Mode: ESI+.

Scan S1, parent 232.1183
172.0975  9999 C8H14NO3+
87.0441  1747 C4H7O2+
130.0844  1328
157.0847  918 C8H13O3+
166.0751  821
173.0974  805
217.1124  789
215.1222  741
213.0724  676
214.1464  652
215.1527  636
171.1059  604
186.0544  604
83.0864  547 C6H11+
ID: Tentative composition C10H18NO5+. (p = 0.57). Retention time: 176 s.

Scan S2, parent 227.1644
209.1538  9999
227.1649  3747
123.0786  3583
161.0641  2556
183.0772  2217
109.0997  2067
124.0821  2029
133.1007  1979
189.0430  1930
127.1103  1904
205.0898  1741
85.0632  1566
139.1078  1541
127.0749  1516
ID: Tentative composition C13H23O3+. Retention time: 180 s.

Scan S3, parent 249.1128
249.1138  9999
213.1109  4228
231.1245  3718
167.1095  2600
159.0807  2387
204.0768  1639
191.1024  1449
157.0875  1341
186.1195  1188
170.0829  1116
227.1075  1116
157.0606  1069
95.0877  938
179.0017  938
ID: Tentative composition C14H17O4+. A better scan would help confirm this. Retention time: 183 s.

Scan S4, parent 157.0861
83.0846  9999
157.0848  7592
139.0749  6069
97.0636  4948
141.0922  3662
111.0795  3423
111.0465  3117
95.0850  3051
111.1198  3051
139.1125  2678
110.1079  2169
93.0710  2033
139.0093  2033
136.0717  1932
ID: The ion is C8H13O3+. Retention time: 186 s.

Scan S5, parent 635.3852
635.3835  9999 C28H59O15+ (precursor)
133.0861  5117 C6H13O3+
177.1121  4150 C8H17O4+
267.1577  1974 C15H23O4+
89.0589  1899 C4H9O2+
221.1393  1047 C10H21O5+
265.1647  981 C12H25O6+
393.1886  875
309.1941  805
175.0953  782 C8H15O4+
591.3571  676 C26H55O14+
268.1588  606
87.0422  586
397.2440  586 C18H37O9+
ID: [M+H]+ of C28H58O15; best candidate, uncertain: HO-PEG14-OH, OCCOCCOCCOCCOCCOCCOCCOCCOCCOCCOCCOCCOCCOCCO. (p = 0.63). Retention time: 200 s.
Ranked candidates for C28H58O15 [M+H]+: HO-PEG14-OH, OCCOCCOCCOCCOCCOCCOCCOCCOCCOCCOCCOCCOCCOCCO: 63% | not listed: 37%

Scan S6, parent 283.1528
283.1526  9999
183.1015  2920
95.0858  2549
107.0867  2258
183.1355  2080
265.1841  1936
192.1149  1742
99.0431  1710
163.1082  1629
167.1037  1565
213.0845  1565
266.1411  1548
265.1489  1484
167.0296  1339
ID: Tentative composition C15H23O5+. Much of the strong signal is not assigned to this ion. Retention time: 210 s.

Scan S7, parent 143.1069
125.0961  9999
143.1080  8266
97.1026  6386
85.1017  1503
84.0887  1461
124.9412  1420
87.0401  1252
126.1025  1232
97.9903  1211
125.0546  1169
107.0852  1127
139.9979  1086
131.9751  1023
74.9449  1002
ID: Likely formula C8H14O2 ([M+H]+, ion C8H15O2+). Retention time: 217 s.

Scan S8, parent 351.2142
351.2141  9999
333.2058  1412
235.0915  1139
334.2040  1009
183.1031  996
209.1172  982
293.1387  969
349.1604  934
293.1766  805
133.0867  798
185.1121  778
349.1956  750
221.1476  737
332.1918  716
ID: Tentative composition C18H32NaO5+. The call may need more than this one scan. Retention time: 221 s.

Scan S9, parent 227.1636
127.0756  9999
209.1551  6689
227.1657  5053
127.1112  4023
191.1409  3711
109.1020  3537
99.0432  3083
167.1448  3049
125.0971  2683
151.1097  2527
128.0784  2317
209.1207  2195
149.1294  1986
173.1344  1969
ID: The ion is C13H23O3+. Retention time: 224 s.

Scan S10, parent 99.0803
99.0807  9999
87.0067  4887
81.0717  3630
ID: Tentative composition C6H11O+. This ion alone may not settle the call. Retention time: 224 s.

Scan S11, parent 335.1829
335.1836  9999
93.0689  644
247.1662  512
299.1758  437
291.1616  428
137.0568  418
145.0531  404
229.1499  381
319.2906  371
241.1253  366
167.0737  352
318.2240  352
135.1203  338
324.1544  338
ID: Tentative composition C17H28NaO5+. The call may need more than this one scan. Retention time: 248 s.

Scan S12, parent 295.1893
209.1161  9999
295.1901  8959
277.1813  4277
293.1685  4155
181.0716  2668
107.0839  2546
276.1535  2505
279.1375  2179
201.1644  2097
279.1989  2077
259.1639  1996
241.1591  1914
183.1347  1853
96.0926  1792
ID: Tentative composition C17H27O4+. A better scan would help confirm this. Retention time: 253 s.

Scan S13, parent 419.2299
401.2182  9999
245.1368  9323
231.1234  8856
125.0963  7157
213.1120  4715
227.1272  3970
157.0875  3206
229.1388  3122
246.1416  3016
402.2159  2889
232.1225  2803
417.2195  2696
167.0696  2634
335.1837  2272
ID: Tentative composition C20H35O9+. A better scan would help confirm this. Retention time: 257 s.

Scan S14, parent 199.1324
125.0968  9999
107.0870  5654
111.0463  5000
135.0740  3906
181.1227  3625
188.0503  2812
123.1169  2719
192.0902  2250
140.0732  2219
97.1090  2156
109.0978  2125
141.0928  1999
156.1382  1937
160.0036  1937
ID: Tentative composition C11H19O3+. Much of the strong signal is not assigned to this ion. Retention time: 274 s.

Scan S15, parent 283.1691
107.0492  9999 C7H7O+
283.1680  3567 C19H23O2+ (precursor)
189.1259  2812 C13H17O+
147.0801  1066 C10H11O+
265.1786  1028
108.0517  1005
249.1815  831
133.0677  779
161.0085  665
247.1326  627
201.1213  620
109.0673  597
195.1442  597
276.1660  559
ID: Tentative composition C19H23O2+. (p = 0.57). Retention time: 278 s.

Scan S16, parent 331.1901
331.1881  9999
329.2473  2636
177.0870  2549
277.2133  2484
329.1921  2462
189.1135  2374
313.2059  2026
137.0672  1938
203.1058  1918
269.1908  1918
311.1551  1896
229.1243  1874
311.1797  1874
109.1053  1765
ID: Tentative composition C20H27O4+. Much of the strong signal is not assigned to this ion. Retention time: 279 s.

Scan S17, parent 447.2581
133.0648  9999 C9H9O+
429.2484  3376 C20H38NaO8+
241.1427  3330
427.2296  2253
125.0954  2197 C8H13O+
445.2268  1991
259.1548  1853 C13H23O5+
227.1251  1522 C10H20NaO4+
246.1461  1510
298.1403  1487
237.1511  1407
134.0665  1350
297.1289  1316
429.1916  1316
ID: Tentative composition C20H40NaO9+. The call may need more than this one scan. (p = 0.61). Retention time: 289 s.

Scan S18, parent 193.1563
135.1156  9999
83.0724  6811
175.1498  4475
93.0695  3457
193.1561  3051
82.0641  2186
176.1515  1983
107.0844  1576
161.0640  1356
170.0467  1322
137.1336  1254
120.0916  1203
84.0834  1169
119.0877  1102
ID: Likely formula C13H20O ([M+H]+, ion C13H21O+). Retention time: 301 s.

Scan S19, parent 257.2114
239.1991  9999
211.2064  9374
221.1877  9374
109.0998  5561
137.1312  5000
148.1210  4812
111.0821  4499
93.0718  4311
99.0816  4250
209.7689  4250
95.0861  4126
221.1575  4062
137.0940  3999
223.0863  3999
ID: The ion is C15H29O3+. Much of the strong signal is not assigned to this ion. Retention time: 312 s.

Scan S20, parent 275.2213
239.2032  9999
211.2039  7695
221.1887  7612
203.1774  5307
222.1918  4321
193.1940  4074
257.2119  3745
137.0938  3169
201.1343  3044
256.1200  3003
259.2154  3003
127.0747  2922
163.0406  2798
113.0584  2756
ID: Tentative composition C15H31O4+. Retention time: 313 s.

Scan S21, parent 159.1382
159.1383  9999 C9H19O2+ (precursor)
89.0596  3737
103.0755  2868 C5H11O2+
117.0915  1208 C6H13O2+
101.0597  946 C5H9O2+
97.0659  800 C6H9O+
141.0908  785
121.1013  707
97.9884  646
75.0465  561
156.0625  554
87.0402  523
139.1126  523
141.9596  485
ID: Likely formula C9H18O2 ([M+H]+, ion C9H19O2+). (p = 0.89). Retention time: 321 s.
Ranked candidates for C9H18O2 [M+H]+: Methyl n-octanoate, CCCCCCCC(=O)OC: 30% | 7-methyloctanoic acid, CC(C)CCCCCC(=O)O: 22% | methyl 6-methylheptanoate, COC(=O)CCCCC(C)C: 4% | not listed: 44%

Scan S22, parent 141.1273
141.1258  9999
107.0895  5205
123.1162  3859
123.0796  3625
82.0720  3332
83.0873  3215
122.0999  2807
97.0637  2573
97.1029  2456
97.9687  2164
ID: Tentative composition C9H17O+. Retention time: 322 s.

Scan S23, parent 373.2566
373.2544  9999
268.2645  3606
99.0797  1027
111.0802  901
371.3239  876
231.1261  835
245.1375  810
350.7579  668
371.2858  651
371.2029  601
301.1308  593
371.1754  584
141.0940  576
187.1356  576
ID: Tentative composition C18H38NaO6+. This ion alone may not settle the call. Retention time: 329 s.

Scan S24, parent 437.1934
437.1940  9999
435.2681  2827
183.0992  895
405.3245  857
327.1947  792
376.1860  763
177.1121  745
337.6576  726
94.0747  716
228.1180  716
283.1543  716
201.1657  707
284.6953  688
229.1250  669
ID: Tentative composition C24H30NaO6+. This ion alone may not settle the call. Retention time: 332 s.

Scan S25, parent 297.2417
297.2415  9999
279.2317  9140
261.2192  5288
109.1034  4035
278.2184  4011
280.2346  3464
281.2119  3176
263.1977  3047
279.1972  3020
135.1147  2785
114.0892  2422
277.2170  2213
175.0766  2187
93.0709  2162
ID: Tentative composition C18H33O3+. Much of the strong signal is not assigned to this ion. Retention time: 333 s.

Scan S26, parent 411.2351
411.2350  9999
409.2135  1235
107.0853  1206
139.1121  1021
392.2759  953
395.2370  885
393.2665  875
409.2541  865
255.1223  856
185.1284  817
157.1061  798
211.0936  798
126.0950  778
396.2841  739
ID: Tentative composition C20H36NaO7+. This ion alone may not settle the call. Retention time: 345 s.

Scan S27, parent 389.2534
201.1481  9999 C11H21O3+
245.1380  7690 C12H21O5+
371.2413  7240 C20H35O6+
227.1262  4336 C12H19O4+
171.1025  3886 C9H15O3+
202.1500  2673
125.0950  2558 C8H13O+
167.0708  2342 C9H11O3+
107.0483  1993 C7H7O+
189.1108  1976 C9H17O4+
372.2490  1810
175.1080  1694
261.0718  1578
289.1849  1578
ID: Tentative composition C20H37O7+. Retention time: 346 s.

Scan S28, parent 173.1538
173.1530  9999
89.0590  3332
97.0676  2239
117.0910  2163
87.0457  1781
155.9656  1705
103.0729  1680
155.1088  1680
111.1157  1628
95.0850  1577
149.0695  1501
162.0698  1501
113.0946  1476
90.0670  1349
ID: Likely formula C10H20O2 ([M+H]+, ion C10H21O2+). Retention time: 349 s.

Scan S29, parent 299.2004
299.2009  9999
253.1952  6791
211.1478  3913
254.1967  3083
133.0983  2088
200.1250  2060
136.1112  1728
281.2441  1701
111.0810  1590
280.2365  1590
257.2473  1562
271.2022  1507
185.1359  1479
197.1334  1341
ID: Tentative composition C20H27O2+. Retention time: 349 s.

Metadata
Source given for the study: environmental samples
Acquired on: maXis
Study design: MS/MS data were collected from surfaces inside houses along a gradient of urbanization in the Amazon. Samples are from walls and floors in kitchens, bedrooms and living rooms of villages.
Setting: houses along an urbanization gradient, Amazon
Material: house surface swab
Project: Amazon urbanization - housing analysis
Accession: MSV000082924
